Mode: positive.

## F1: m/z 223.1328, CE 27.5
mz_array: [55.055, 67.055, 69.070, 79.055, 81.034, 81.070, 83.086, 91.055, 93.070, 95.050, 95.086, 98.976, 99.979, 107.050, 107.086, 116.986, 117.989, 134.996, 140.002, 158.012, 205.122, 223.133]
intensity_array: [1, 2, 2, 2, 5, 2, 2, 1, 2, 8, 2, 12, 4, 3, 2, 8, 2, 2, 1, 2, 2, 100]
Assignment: Best ion formula, uncertain: C13H19O3+. This spectrum alone may not be enough to confirm it.
Peak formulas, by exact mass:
  223.133 = C13H19O3+ (precursor)
  205.122 = C13H17O2+ (H2O lost)
  107.086 = C8H11+
  107.050 = C7H7O+
  95.086 = C7H11+
  95.050 = C6H7O+
  93.070 = C7H9+
  91.055 = C7H7+
  83.086 = C6H11+
  81.070 = C6H9+
  81.034 = C5H5O+
  79.055 = C6H7+
  69.070 = C5H9+
  67.055 = C5H7+
  55.055 = C4H7+

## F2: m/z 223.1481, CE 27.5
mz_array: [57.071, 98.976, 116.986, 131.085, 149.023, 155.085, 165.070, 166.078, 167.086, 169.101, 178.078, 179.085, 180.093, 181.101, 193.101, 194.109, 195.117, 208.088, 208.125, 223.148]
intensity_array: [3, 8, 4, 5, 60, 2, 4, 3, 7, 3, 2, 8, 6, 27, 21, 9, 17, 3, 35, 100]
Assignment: Composition C17H19+; not identified further.
Peak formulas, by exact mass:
  223.148 = C17H19+ (precursor)
  208.125 = C16H16+•
  195.117 = C15H15+ (C2H4 lost)
  194.109 = C15H14+•
  193.101 = C15H13+ (C2H6 lost)
  181.101 = C14H13+ (C3H6 lost)
  180.093 = C14H12+•
  179.085 = C14H11+ (C3H8 lost)
  169.101 = C13H13+ (C4H6 lost)
  167.086 = C13H11+ (C4H8 lost)
  165.070 = C13H9+ (C4H10 lost)
  131.085 = C10H11+ (C7H8 lost)
  57.071 = C4H9+

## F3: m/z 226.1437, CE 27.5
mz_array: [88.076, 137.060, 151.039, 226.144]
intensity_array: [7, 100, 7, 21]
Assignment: Best ion formula, uncertain: C12H20NO3+.
Peak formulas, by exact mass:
  226.144 = C12H20NO3+ (precursor)
  137.060 = C8H9O2+ (C4H11NO lost)
  88.076 = C4H10NO+

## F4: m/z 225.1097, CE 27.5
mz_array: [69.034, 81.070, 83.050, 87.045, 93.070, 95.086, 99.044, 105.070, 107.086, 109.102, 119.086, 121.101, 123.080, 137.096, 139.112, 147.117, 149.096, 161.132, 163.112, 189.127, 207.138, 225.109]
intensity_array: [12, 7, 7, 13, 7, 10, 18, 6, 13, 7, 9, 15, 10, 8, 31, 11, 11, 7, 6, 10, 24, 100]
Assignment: Ion C10H18NaO4+, likely [M+Na]+ of C10H18O4; structure open.
Peak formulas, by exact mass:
  225.109 = C10H18NaO4+ (precursor)
  149.096 = C10H13O+ (H5NaO3 lost)
  139.112 = C9H15O+ (CH3NaO3 lost)
  137.096 = C9H13O+ (CH5NaO3 lost)
  123.080 = C8H11O+
  121.101 = C9H13+
  119.086 = C9H11+
  109.102 = C8H13+
  107.086 = C8H11+
  105.070 = C8H9+
  99.044 = C5H7O2+
  95.086 = C7H11+
  93.070 = C7H9+
  87.045 = C4H7O2+
  83.050 = C5H7O+
  81.070 = C6H9+
  69.034 = C4H5O+

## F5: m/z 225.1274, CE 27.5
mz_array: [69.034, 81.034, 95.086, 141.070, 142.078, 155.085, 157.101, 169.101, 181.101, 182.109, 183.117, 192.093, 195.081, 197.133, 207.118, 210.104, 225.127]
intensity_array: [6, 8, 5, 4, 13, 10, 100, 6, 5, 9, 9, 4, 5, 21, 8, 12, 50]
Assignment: Best ion formula, uncertain: C16H17O+. This spectrum alone may not be enough to confirm it.
Peak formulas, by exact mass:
  225.127 = C16H17O+ (precursor)
  210.104 = C15H14O+•
  207.118 = C16H15+ (H2O lost)
  197.133 = C15H17+ (CO lost)
  195.081 = C14H11O+ (C2H6 lost)
  183.117 = C14H15+ (C2H2O lost)
  181.101 = C14H13+ (C2H4O lost)
  169.101 = C13H13+ (C3H4O lost)
  157.101 = C12H13+ (C4H4O lost)
  155.085 = C12H11+ (C4H6O lost)
  142.078 = C11H10+•
  141.070 = C11H9+ (C5H8O lost)
  95.086 = C7H11+
  81.034 = C5H5O+
  69.034 = C4H5O+

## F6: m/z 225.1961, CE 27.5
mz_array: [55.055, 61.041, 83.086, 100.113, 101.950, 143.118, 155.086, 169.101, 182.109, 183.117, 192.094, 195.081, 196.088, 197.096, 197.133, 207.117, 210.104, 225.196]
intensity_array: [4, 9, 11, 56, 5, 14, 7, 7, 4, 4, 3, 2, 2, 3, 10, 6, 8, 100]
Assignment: Likely Dicyclohexylurea, O=C(NC1CCCCC1)NC1CCCCC1 (C13H24N2O, [M+H]+). Likely class: Organic carbonic acids and derivatives.
Ranked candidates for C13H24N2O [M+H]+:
  81% Dicyclohexylurea, O=C(NC1CCCCC1)NC1CCCCC1
  19% none of these
Peak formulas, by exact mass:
  225.196 = C13H25N2O+ (precursor)
  143.118 = C7H15N2O+ (C6H10 lost)
  100.113 = C6H14N+
  83.086 = C6H11+
  55.055 = C4H7+

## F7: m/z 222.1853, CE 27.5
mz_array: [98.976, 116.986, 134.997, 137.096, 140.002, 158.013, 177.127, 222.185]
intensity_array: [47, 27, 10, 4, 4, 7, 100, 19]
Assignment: Best ion formula, uncertain: C14H24NO+.
Peak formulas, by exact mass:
  222.185 = C14H24NO+ (precursor)
  177.127 = C12H17O+ (C2H7N lost)

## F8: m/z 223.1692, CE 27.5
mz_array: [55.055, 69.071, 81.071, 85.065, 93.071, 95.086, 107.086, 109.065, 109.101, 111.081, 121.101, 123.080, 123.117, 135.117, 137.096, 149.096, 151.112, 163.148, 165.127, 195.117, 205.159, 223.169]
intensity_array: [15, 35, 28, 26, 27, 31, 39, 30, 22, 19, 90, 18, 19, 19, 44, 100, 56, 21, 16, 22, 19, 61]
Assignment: Ion C14H23O2+, likely [M+H]+ of C14H22O2; structure open.
Peak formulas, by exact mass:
  223.169 = C14H23O2+ (precursor)
  205.159 = C14H21O+ (H2O lost)
  165.127 = C11H17O+ (C3H6O lost)
  163.148 = C12H19+ (C2H4O2 lost)
  151.112 = C10H15O+ (C4H8O lost)
  149.096 = C10H13O+ (C4H10O lost)
  137.096 = C9H13O+ (C5H10O lost)
  135.117 = C10H15+ (C4H8O2 lost)
  123.117 = C9H15+
  123.080 = C8H11O+
  121.101 = C9H13+
  111.081 = C7H11O+
  109.101 = C8H13+
  109.065 = C7H9O+
  107.086 = C8H11+
  95.086 = C7H11+
  93.071 = C7H9+
  85.065 = C5H9O+
  81.071 = C6H9+
  69.071 = C5H9+
  55.055 = C4H7+

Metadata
Organism listed for the study: Taxus wallichiana var. chinensis
Instrument: Q Exactive
Project: Reference metabolome of Taxus wallichiana var. chinensis, several tissues, redundant spectra removed
